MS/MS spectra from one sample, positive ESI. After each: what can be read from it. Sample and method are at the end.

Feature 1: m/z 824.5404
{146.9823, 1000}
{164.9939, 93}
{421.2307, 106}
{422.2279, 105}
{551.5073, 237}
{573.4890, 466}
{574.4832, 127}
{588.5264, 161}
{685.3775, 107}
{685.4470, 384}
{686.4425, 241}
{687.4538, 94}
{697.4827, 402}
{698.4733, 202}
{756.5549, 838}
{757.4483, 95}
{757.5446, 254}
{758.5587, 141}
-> Ion formula probably C45H79NO10P+. This scan alone may not settle the call. RT = 9.9 min.
Peak formulas, by exact mass: 698.4733 C38H69NO8P+ | 574.4832 C36H64NO4+ | 164.9939 C4H6O5P+ | 146.9823 C4H4O4P+

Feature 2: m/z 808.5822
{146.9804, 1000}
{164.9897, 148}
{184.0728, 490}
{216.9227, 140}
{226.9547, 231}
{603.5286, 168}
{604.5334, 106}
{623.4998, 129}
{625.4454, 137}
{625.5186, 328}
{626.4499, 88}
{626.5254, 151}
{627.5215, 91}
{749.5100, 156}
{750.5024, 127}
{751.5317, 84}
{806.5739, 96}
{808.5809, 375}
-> Ion formula C46H83NO8P+; adduct and structure open. Class: Glycerophospholipids. RT = 10.1 min.
Peak formulas, by exact mass: 750.5024 C42H73NO8P+ (loss of C4H10) | 749.5100 C43H74O8P+ (loss of C3H9N) | 626.4499 C35H65NO6P+ | 184.0728 C5H15NO4P+

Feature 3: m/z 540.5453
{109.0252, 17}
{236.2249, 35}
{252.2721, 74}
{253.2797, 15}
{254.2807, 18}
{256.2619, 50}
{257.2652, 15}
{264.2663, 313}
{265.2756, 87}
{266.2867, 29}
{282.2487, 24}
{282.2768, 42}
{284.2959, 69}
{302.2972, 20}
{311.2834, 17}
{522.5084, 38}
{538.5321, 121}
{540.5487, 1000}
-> Formula candidates: C38H70N+ (score 0.15, explains 34%). RT = 9.5 min

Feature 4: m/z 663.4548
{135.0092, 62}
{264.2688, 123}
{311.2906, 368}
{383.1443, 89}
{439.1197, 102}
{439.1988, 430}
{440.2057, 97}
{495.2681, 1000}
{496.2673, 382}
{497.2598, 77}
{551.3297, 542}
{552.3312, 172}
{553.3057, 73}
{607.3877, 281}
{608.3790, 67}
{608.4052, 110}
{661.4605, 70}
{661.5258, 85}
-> Ion formula C42H64O4P+; adduct and structure open. This scan alone may not settle the call. RT = 9.9 min

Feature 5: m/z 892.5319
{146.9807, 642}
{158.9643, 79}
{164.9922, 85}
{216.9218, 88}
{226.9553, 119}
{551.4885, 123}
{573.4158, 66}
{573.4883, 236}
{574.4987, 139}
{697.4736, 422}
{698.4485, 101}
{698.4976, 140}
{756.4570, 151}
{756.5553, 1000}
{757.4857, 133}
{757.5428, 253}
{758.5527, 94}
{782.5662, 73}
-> Ion formula probably C46H80NNaO12P+. Another ion of the same compound would help confirm this. RT = 9.6 min.
Peak formulas, by exact mass: 226.9553 C2H5NaO9P+ | 164.9922 C2H7NaO5P+ | 146.9807 C2H5NaO4P+

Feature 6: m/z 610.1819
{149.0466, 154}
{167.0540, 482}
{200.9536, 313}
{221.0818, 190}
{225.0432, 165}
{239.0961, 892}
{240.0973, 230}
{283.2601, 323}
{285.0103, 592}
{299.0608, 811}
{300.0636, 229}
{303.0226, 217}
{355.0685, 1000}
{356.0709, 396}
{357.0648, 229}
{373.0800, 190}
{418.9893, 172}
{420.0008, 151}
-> Reads as siloxane background ion. This scan alone may not settle the call. RT = 9.8 min

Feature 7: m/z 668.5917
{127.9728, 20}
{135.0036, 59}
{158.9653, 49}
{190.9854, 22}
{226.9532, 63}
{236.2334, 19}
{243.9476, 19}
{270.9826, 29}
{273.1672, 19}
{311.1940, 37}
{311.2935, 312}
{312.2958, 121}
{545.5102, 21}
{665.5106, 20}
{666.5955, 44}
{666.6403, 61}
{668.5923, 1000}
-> Ion formula probably C44H78NO3+. This scan alone may not settle the call. RT = 10.7 min

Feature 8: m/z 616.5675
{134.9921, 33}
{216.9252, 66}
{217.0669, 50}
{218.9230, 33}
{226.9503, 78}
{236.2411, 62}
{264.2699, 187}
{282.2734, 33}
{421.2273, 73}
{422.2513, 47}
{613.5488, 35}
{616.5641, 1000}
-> Ion formula probably C40H74NO3+. RT = 10.6 min

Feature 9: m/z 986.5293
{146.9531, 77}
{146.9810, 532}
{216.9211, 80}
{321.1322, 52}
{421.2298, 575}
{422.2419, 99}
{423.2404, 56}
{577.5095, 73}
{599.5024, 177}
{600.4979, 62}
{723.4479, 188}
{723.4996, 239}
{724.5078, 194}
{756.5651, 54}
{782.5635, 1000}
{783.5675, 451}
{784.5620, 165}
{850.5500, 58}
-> Ion formula probably C49H80NO19+. RT = 9.6 min.
Peak formulas, by exact mass: 724.5078 C44H70NO7+ | 723.4479 C36H67O14+ | 600.4979 C38H66NO4+ | 599.5024 C39H67O4+ | 321.1322 C17H21O6+

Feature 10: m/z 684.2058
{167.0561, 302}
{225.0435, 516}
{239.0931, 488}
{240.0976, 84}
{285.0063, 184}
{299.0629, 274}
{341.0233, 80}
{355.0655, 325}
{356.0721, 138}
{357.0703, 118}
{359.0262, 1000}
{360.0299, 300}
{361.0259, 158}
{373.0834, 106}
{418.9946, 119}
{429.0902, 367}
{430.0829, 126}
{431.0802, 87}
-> Reads as siloxane background ion. RT = 10.3 min

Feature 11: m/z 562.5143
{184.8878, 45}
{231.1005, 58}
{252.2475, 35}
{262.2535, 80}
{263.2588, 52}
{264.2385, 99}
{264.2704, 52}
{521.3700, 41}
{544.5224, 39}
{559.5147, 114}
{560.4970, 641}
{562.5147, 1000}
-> Ion formula probably C36H68NO3+. This scan alone may not settle the call. RT = 9.6 min

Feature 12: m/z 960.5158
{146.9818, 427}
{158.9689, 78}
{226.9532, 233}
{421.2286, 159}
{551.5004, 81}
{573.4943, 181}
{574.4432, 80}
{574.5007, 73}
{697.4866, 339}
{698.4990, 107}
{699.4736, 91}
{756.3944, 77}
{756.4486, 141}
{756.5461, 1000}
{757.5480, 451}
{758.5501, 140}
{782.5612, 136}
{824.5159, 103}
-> Ion formula probably C47H78NO19+. This scan alone may not settle the call. RT = 10.4 min.
Peak formulas, by exact mass: 824.5159 C44H74NO13+ | 756.4486 C39H66NO13+ | 756.3944 C34H62NO17+ | 697.4866 C39H69O10+ | 574.4432 C35H60NO5+ | 551.5004 C35H67O4+

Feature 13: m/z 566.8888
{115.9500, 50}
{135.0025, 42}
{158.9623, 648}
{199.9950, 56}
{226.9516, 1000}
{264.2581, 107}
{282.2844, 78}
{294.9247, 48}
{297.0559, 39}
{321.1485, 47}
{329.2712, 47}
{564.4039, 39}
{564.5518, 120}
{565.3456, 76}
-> Reads as inorganic or metal-containing ion. RT = 10.4 min

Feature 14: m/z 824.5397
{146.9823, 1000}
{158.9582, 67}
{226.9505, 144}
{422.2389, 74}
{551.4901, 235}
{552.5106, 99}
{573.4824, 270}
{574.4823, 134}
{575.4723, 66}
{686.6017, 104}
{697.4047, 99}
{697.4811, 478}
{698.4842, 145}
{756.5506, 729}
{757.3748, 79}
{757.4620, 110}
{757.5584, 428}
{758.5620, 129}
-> Ion formula probably C43H80NNaO10P+. Another ion of the same compound would help confirm this. RT = 10.8 min.
Peak formulas, by exact mass: 697.4047 C35H63NaO10P+

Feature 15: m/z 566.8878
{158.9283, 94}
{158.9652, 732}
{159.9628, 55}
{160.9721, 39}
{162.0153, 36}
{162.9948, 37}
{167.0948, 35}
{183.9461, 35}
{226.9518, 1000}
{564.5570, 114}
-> Likely salt cluster ion: C8O8F12Na5+. RT = 10.9 min

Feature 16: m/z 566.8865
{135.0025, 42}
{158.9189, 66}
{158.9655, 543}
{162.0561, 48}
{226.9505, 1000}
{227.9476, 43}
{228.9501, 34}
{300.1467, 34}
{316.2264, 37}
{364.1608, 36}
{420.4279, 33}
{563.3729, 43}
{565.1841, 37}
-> Likely salt cluster ion: C8O8F12Na5+. RT = 10.8 min

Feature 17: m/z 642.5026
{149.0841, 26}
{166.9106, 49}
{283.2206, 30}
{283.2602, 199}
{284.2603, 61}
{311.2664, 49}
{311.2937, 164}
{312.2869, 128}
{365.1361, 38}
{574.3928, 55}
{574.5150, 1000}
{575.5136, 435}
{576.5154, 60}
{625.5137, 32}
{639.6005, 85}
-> Reads as inorganic or metal-containing ion. RT = 9.7 min

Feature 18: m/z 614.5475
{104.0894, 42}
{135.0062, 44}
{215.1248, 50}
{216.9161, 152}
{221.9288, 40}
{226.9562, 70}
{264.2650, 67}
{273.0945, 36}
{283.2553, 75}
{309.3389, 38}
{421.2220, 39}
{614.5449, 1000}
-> Ion formula probably C38H73NNaO3+. Another ion of the same compound would help confirm this. RT = 10.1 min

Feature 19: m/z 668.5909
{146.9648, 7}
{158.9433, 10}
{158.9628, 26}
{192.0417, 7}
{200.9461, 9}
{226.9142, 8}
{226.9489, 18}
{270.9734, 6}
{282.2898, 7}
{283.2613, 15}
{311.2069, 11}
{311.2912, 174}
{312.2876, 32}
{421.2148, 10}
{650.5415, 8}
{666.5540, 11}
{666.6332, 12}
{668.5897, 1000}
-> Tentatively the lipid Cer 44:6;O2 (C44H77NO3, [M+H]+). This scan alone may not settle the call. RT = 10.7 min.
Peak formulas, by exact mass: 668.5897 C44H78NO3+ (precursor) | 312.2876 C19H38NO2+ | 311.2912 C20H39O2+ | 283.2613 C18H35O2+

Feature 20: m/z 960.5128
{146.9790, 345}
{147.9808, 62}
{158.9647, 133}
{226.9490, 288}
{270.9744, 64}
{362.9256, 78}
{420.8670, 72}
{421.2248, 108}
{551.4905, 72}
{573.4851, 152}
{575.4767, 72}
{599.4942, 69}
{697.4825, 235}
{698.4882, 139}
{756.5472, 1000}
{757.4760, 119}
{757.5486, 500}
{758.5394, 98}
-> Ion formula probably C47H78NO19+. This scan alone may not settle the call. RT = 10.4 min.
Peak formulas, by exact mass: 757.4760 C40H69O13+ | 575.4767 C40H63O2+ | 573.4851 C37H65O4+

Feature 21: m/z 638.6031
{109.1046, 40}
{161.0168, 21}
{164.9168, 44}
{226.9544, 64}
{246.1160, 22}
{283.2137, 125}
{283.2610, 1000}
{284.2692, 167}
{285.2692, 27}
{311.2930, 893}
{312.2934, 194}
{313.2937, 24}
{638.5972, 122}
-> Ion formula probably C40H80NO4+. RT = 9.8 min.
Peak formulas, by exact mass: 311.2930 C20H39O2+ | 283.2610 C18H35O2+

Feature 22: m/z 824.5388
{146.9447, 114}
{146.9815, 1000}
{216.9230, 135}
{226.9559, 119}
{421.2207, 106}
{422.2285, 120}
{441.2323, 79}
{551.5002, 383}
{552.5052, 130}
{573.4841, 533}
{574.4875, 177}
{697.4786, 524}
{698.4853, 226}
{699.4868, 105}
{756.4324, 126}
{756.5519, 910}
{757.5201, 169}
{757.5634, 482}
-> Ion formula probably C45H79NO10P+. This scan alone may not settle the call. RT = 10.3 min.
Peak formulas, by exact mass: 697.4786 C39H70O8P+ | 573.4841 C37H65O4+ | 551.5002 C35H67O4+

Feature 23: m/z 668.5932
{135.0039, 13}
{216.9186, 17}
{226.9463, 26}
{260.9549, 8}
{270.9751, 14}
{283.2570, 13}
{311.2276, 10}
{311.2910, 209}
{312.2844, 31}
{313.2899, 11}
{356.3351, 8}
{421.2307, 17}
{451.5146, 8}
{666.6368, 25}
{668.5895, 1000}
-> Ion formula probably C44H78NO3+. This scan alone may not settle the call. RT = 10.7 min.
Peak formulas, by exact mass: 668.5895 C44H78NO3+ (precursor) | 311.2910 C20H39O2+

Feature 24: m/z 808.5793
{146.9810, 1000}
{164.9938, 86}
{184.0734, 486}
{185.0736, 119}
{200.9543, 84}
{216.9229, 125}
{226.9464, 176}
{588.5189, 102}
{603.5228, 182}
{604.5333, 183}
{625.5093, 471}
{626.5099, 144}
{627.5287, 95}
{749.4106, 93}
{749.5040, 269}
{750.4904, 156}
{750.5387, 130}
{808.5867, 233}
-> Ion formula probably C46H83NO8P+. RT = 10.1 min

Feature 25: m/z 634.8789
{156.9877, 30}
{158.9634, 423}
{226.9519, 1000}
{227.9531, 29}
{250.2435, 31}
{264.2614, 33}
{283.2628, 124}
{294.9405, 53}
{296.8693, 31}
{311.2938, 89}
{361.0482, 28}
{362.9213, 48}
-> Reads as inorganic or metal-containing ion. RT = 10.9 min

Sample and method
Source given for the study: animalia
Acquired on: maXis
Preparation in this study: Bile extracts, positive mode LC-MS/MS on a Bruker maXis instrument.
Material: bile
Method: positive mode LC-MS/MS, maXis
Dataset: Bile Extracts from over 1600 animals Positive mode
